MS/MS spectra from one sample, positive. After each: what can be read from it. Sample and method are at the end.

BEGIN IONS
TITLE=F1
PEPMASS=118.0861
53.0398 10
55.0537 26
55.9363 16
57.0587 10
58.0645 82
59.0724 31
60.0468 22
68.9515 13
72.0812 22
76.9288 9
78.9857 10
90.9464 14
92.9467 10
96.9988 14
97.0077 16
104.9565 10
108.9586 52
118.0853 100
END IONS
Ion formula C5H12NO2+; adduct and structure open. Retention 0.4 min.

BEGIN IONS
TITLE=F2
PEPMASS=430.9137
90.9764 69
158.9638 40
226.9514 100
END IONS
Reads as inorganic or metal-containing ion. Estimated probability 0.80. Retention 0.7 min.

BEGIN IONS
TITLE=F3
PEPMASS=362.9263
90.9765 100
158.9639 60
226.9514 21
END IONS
Reads as inorganic or metal-containing ion. Estimated probability 0.80. Retention 0.7 min.

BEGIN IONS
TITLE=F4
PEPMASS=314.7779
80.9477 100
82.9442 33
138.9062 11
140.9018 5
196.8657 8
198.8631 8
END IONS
Reads as inorganic or metal-containing ion. Estimated probability 0.80. Retention 0.8 min.

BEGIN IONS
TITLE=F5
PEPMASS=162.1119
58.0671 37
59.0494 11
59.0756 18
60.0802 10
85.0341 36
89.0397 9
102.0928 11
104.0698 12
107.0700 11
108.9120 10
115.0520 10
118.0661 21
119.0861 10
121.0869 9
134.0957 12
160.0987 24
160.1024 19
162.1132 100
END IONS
Tentative composition C7H16NO3+. Much of the strong signal is not assigned to this ion. Retention 0.8 min.

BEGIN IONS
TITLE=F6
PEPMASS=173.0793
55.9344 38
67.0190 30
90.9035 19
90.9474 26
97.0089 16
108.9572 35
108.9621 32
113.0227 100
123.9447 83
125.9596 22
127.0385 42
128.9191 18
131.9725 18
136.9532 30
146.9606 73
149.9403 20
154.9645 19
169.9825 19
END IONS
Neutral losses: C2H6O to 127.0385. Fragments with one fitting formula: 113.0227 C5H5O3+. No formula scored well. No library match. Retention 0.9 min.

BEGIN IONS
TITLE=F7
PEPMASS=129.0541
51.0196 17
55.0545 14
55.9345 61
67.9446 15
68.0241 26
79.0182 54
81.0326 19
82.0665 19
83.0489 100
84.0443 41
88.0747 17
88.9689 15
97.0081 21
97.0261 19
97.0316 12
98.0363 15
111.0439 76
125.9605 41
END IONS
Neutral losses: H2O to 111.0439, CH2O2 to 83.0489, C2H2O3 to 55.0545. Fragments with one fitting formula: 84.0443 C4H6NO+, 68.0241 C2H2N3+, 55.0545 C4H7+. Commonly read as 84.0443 (glutamate or glutamine fragment), though other structures fit. No formula scored well. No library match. Retention 0.9 min.

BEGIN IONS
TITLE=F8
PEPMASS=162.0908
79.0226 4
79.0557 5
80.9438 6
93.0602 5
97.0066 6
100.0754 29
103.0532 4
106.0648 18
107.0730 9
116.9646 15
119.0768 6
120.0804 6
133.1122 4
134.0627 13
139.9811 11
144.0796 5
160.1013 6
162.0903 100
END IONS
C10H12NO+; most likely C10H11NO as [M+H]+. No structure assigned. Retention 1.1 min.

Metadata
Species: Dictyotales
Instrument: UHPLC-ESI-MS qTof
Study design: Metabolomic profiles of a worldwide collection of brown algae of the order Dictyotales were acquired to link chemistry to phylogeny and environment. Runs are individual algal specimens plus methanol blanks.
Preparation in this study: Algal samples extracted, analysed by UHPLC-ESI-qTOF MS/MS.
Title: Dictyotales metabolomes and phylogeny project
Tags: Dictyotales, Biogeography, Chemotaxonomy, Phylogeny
